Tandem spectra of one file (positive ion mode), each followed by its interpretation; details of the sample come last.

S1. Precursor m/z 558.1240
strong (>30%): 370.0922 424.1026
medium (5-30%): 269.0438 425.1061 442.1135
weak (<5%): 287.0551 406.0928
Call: Ranked ion formulas (unconfirmed): C26H24NO13+ 0.76; C18H30N3O13P2+ 0.23. Top candidate: [M+NH4]+ of C26H20O13. Under C26H24NO13+: fragments: 442.1135 C22H20NO9+, 424.1026 C22H18NO8+, 370.0922 C19H16NO7+, 269.0438 C15H9O5+. Retention 165 s.

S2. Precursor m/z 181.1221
strong (>30%): 56.9651 93.0699 [C7H9+ loss of C4H8O2] 95.0856 [C7H11+ loss of C4H6O2] 107.0855 [C8H11+ loss of C3H6O2] 111.9682 121.1015 [C9H13+ loss of C2H4O2] 125.0598 [C7H9O2+ loss of C4H8] 135.1166 [C10H15+ loss of CH2O2] 145.1011 [C11H13+ loss of 2 H2O] 163.0392 163.1117 [C11H15O+ loss of H2O] 181.1218 [precursor]
medium (5-30%): 55.0548 [C4H7+ loss of C7H10O2] 57.0704 [C4H9+ loss of C7H8O2] 67.0545 [C5H7+ loss of C6H10O2] 69.0703 [C5H9+ loss of C6H8O2] 79.0543 [C6H7+ loss of C5H10O2] 81.0336 [C5H5O+ loss of C6H12O] 81.0702 [C6H9+ loss of C5H8O2] 83.0493 [C5H7O+ loss of C6H10O] 83.0854 [C6H11+ loss of C5H6O2] 85.0284 [C4H5O2+ loss of C7H12] 97.0649 [C6H9O+ loss of C5H8O] 97.9914 116.9719 121.0650 [C8H9O+ loss of C3H8O] 123.0804 [C8H11O+ loss of C3H6O] 129.9789
Call: Likely formula C11H16O2 ([M+H]+, ion C11H17O2+). Estimated probability 0.88. Retention 166 s.

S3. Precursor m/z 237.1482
strong (>30%): 187.0753 190.9862 237.1483 [precursor]
medium (5-30%): 56.9652 91.0542 [C7H7+ loss of C7H14O3] 93.0699 [C7H9+ loss of C7H12O3] 105.0698 [C8H9+ loss of C6H12O3] 109.0649 [C7H9O+ loss of C7H12O2] 119.0854 [C9H11+ loss of C5H10O3] 121.0645 [C8H9O+ loss of C6H12O2] 131.0854 [C10H11+ loss of C4H10O3] 135.0804 [C9H11O+ loss of C5H10O2] 137.0958 [C9H13O+ loss of C5H8O2] 139.0390 [C7H7O3+ loss of C7H14] 146.9966 149.0958 [C10H13O+ loss of C4H8O2] 151.0392 [C8H7O3+ loss of C6H14] 159.0806 [C11H11O+ loss of C3H10O2] 159.1167 [C12H15+ loss of C2H6O3] 163.0752 [C10H11O2+ loss of C4H10O] 172.9761 177.0912 [C11H13O2+ loss of C3H8O] 177.1267 [C12H17O+ loss of C2H4O2] 181.0858 [C10H13O3+ loss of C4H8] 205.0862 208.9967 219.1380 [C14H19O2+ loss of H2O] 223.0962
Call: Composition C14H21O3+; not identified further. Estimated probability 0.90. Retention 168 s.

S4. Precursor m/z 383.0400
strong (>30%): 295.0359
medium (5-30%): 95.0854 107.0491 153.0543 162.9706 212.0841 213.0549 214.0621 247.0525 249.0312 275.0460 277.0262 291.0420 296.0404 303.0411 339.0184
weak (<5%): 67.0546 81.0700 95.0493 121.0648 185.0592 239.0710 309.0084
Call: Small ions: 107.0491 C7H7O+, 95.0854 C7H11+. Retention 169 s.

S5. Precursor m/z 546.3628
strong (>30%): 236.1492 [C10H22NO5+]
medium (5-30%): 58.0655 [C3H8N+] 144.1023 [C7H14NO2+] 390.2490 [C19H36NO7+ loss of C9H16O2] 510.3434 [C28H48NO7+ loss of 2 H2O] 528.3547 [C28H50NO8+ loss of H2O] 546.3663 [precursor]
weak (<5%): 60.0812 109.1009 237.1529 306.2530
Call: Ion formula probably C28H52NO9+. Estimated probability 0.51. Retention 170 s.

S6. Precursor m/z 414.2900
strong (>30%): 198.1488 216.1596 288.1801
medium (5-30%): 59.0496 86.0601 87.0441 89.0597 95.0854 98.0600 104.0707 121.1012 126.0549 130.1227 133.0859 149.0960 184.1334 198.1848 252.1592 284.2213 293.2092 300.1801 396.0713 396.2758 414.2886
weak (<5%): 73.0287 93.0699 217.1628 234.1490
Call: Small ions: 133.0859 C6H13O3+, 130.1227 C7H16NO+, 126.0549 C6H8NO2+, 121.1012 C9H13+, 104.0707 C4H10NO2+, 98.0600 C5H8NO+, 95.0854 C7H11+, 89.0597 C4H9O2+, 87.0441 C4H7O2+, 86.0601 C4H8NO+, 59.0496 C3H7O+. Retention 171 s.

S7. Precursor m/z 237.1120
strong (>30%): 81.0701 [C6H9+ loss of C7H8O4] 91.0544 [C7H7+ loss of C6H10O4] 95.0854 [C7H11+ loss of C6H6O4] 119.0855 [C9H11+ loss of C4H6O4] 131.0857 [C10H11+ loss of C3H6O4] 139.0390 [C7H7O3+ loss of C6H10O] 159.1167 [C12H15+ loss of CH2O4] 187.0754 [C12H11O2+ loss of CH6O2] 190.9863 208.9970 223.0969 [C12H15O4+ loss of CH2] 237.1093 [precursor]
medium (5-30%): 56.9654 67.0546 [C5H7+ loss of C8H10O4] 81.0337 [C5H5O+ loss of C8H12O3] 87.0442 [C4H7O2+ loss of C9H10O2] 93.0698 [C7H9+ loss of C6H8O4] 95.0491 [C6H7O+ loss of C7H10O3] 105.0699 [C8H9+ loss of C5H8O4] 109.0649 [C7H9O+ loss of C6H8O3] 117.0698 [C9H9+ loss of C4H8O4] 121.1013 [C9H13+ loss of C4H4O4] 145.1010 [C11H13+ loss of C2H4O4] 151.0389 [C8H7O3+ loss of C5H10O] 159.0805 [C11H11O+ loss of C2H6O3] 162.0915 177.0910 [C11H13O2+ loss of C2H4O2] 205.0864 [C12H13O3+ loss of CH4O]
Call: Likely formula C13H16O4 ([M+H]+, ion C13H17O4+). Estimated probability 0.84. Retention 171 s.
Chance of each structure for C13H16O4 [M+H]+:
COC(=O)C1=C(C)C2(CC=C(C)CC2)OC1=O (0.05)
COC(=O)c1ccc(C2(O)CC3CCC2C3)o1 (0.04)
COC(=O)C1=C(C2CCC=CCO2)CCC1=O (0.03)
not listed (0.88)

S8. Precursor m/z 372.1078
strong (>30%): 89.0598 [C4H9O2+] 133.0860 259.0595 [C14H11O5+ loss of C5H7NO2] 372.1079 [precursor]
medium (5-30%): 55.0185 [C3H3O+] 67.0548 [C5H7+] 69.0705 [C5H9+] 72.0810 [C4H10N+] 73.0291 [C3H5O2+] 79.0549 [C6H7+] 81.0704 [C6H9+] 86.0969 91.0547 [C7H7+] 93.0701 [C7H9+] 95.0859 [C7H11+] 97.0653 [C6H9O+] 105.0701 [C8H9+] 107.0494 [C7H7O+] 109.1015 119.0861 [C9H11+] 131.0856 [C10H11+] 145.1020 [C11H13+] 177.1130 216.1607 231.0659 [C13H11O4+ loss of C6H7NO3] 301.0336 [C15H9O7+ loss of C4H9N] 313.0709 [C17H13O6+ loss of C2H5NO] 355.0443
Call: Ion formula probably C19H18NO7+. This scan alone may not settle the call. Estimated probability 0.88. Retention 174 s.

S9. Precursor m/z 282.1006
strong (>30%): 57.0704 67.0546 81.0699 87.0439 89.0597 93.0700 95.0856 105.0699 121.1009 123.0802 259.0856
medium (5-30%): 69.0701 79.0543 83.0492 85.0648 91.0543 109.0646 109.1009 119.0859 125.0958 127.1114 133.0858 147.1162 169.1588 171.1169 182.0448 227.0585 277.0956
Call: Small ions: 147.1162 C11H15+, 121.1009 C9H13+, 119.0859 C9H11+, 109.1009 C8H13+, 105.0699 C8H9+, 95.0856 C7H11+, 93.0700 C7H9+, 91.0543 C7H7+, 89.0597 C4H9O2+, 87.0439 C4H7O2+, 85.0648 C5H9O+, 83.0492 C5H7O+, 81.0699 C6H9+, 79.0543 C6H7+, 69.0701 C5H9+, 67.0546 C5H7+, 57.0704 C4H9+. Retention 177 s.

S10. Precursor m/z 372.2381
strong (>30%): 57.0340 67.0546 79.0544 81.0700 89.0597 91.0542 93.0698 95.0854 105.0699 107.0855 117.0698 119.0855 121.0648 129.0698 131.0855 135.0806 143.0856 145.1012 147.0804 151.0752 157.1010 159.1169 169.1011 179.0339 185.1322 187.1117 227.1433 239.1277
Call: Ranked ion formulas (unconfirmed): C19H34NO6+ 0.80. Under C19H34NO6+: fragments: 239.1277 C13H19O4+, 227.1433 C16H19O+, 187.1117 C13H15O+, 185.1322 C14H17+, 179.0339 C9H7O4+, 169.1011 C13H13+, 159.1169 C12H15+, 157.1010 C12H13+, 151.0752 C9H11O2+, 147.0804 C10H11O+, 145.1012 C11H13+, 143.0856 C11H11+, 135.0806 C9H11O+, 131.0855 C10H11+, 129.0698 C10H9+, 121.0648 C8H9O+, 119.0855 C9H11+, 117.0698 C9H9+, 107.0855 C8H11+, 105.0699 C8H9+, 95.0854 C7H11+, 93.0698 C7H9+, 91.0542 C7H7+, 89.0597 C4H9O2+, 81.0700 C6H9+, 79.0544 C6H7+, 67.0546 C5H7+, 57.0340 C3H5O+. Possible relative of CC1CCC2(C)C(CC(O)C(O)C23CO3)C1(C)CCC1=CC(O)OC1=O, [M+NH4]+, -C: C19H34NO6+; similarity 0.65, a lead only. Retention 179 s.

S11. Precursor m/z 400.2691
strong (>30%): 67.0545 [C5H7+] 79.0542 [C6H7+] 81.0700 [C6H9+] 83.0857 [C6H11+] 93.0701 [C7H9+] 95.0856 [C7H11+] 107.0851 [C8H11+] 121.1013 [C9H13+] 125.0961 [C8H13O+] 151.0754 [C9H11O2+] 182.1533 [C11H20NO+] 247.1322 267.1567 286.0432 287.0450 341.0557 382.0856
medium (5-30%): 57.0706 [C4H9+] 71.0860 [C5H11+] 89.0600 95.0490 [C6H7O+] 97.1014 [C7H13+] 98.0603 109.1013 [C8H13+] 119.0860 [C9H11+] 133.1015 [C10H13+] 165.0899 369.0625
Call: Composition C21H38NO6+; not identified further. This scan alone may not settle the call. Estimated probability 0.95. Retention 180 s.

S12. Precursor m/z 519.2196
strong (>30%): 419.2039 [C21H32NaO7+ loss of C4H4O3] 519.2194 [precursor]
medium (5-30%): 377.1925 [C19H30NaO6+ loss of C6H6O4] 420.2089
weak (<5%): 86.0964 136.0619 303.1559 [C16H24NaO4+] 321.1301 [C15H22NaO6+ loss of C10H14O4] 405.1883
Call: Ion formula probably C25H36NaO10+. Estimated probability 0.54. Retention 180 s.

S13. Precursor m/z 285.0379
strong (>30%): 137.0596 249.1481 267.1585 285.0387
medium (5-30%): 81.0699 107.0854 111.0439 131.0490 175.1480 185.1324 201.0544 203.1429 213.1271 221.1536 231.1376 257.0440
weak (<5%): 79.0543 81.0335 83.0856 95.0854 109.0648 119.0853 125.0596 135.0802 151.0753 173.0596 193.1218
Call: Small ions: 81.0699 C6H9+. Retention 181 s.

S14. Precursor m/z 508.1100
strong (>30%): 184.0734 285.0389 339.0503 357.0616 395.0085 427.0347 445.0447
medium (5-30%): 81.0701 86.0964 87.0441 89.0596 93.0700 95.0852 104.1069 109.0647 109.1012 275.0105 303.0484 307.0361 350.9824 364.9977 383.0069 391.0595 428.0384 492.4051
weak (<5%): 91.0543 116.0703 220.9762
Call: Small ions: 109.1012 C8H13+, 109.0647 C7H9O+, 104.1069 C5H14NO+, 95.0852 C7H11+, 93.0700 C7H9+, 89.0596 C4H9O2+, 87.0441 C4H7O2+, 86.0964 C5H12N+, 81.0701 C6H9+. Retention 181 s.

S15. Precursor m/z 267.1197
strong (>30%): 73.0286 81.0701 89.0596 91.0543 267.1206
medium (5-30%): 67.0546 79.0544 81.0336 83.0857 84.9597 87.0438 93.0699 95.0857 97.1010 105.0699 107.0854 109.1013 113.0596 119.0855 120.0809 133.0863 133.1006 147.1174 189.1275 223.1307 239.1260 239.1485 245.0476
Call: Mass differences fit CO to 239.1260, CO2 to 223.1307. Small ions: 133.0863 C6H13O3+, 109.1013 C8H13+, 107.0854 C8H11+, 105.0699 C8H9+, 97.1010 C7H13+, 95.0857 C7H11+, 93.0699 C7H9+, 91.0543 C7H7+, 89.0596 C4H9O2+, 87.0438 C4H7O2+, 83.0857 C6H11+, 81.0701 C6H9+, 81.0336 C5H5O+, 79.0544 C6H7+, 73.0286 C3H5O2+, 67.0546 C5H7+. Retention 187 s.

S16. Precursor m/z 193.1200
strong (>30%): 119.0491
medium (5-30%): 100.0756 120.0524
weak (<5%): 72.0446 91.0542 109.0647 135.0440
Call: Ion formula probably C10H18NaO2+. Another ion of the same compound would help confirm this. Much of the strong signal is not assigned to this ion. Retention 189 s.

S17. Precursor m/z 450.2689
strong (>30%): 97.1012 [C7H13+] 125.0961 [C8H13O+] 189.1120 [C9H17O4+] 227.1276 [C12H19O4+] 245.1381 [C12H21O5+]
medium (5-30%): 55.0547 [C4H7+] 57.0339 [C3H5O+] 67.0545 [C5H7+] 69.0701 [C5H9+] 81.0700 [C6H9+] 83.0855 [C6H11+] 93.0698 [C7H9+] 95.0853 [C7H11+] 105.0696 [C8H9+] 107.0852 [C8H11+] 109.1008 [C8H13+] 119.0854 [C9H11+] 121.1012 [C9H13+] 135.0807 [C9H11O+] 137.0957 [C9H13O+] 153.0908 [C9H13O2+] 171.1014 [C9H15O3+] 193.1222 [C12H17O2+] 225.1488 [C13H21O3+] 246.1411 257.1382 [C13H21O5+ loss of C8H19NO4] 397.2221 [C21H33O7+ loss of 2 H2O + NH3] 415.2312 [C21H35O8+ loss of H2O + NH3]
Call: Ion formula probably C21H40NO9+. Retention 191 s.

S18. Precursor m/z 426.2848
strong (>30%): 156.1020 [C8H14NO2+] 174.1124 [C8H16NO3+]
medium (5-30%): 86.0600 [C4H8NO+] 87.0440 [C4H7O2+] 88.0758 [C4H10NO+] 332.0406 333.0327 363.0454 394.0760 395.0705
weak (<5%): 81.0701 [C6H9+] 95.0854 175.1166 331.0355 362.0505
Call: Ion formula probably C23H40NO6+. Estimated probability 0.66. Retention 191 s.

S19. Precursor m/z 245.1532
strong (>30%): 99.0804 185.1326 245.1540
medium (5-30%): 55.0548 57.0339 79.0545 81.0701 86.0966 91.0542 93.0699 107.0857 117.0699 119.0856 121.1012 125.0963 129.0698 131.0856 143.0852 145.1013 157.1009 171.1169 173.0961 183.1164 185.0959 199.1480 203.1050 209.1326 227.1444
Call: Mass differences fit 2 H2O to 209.1326, CH2O2 to 199.1480, C2H4O2 to 185.1326. Small ions: 171.1169 C13H15+, 157.1009 C12H13+, 145.1013 C11H13+, 143.0852 C11H11+, 131.0856 C10H11+, 129.0698 C10H9+, 125.0963 C8H13O+, 121.1012 C9H13+, 119.0856 C9H11+, 117.0699 C9H9+, 107.0857 C8H11+, 99.0804 C6H11O+, 93.0699 C7H9+, 91.0542 C7H7+, 86.0966 C5H12N+, 81.0701 C6H9+, 79.0545 C6H7+, 57.0339 C3H5O+, 55.0548 C4H7+. Retention 191 s.

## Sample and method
Source given for the study: environmental samples
Acquired on: Q Exactive
Preparation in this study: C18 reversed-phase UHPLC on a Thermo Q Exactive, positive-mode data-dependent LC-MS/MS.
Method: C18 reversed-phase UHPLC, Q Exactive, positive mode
Study: EMP 500 Metabolomics
Accession: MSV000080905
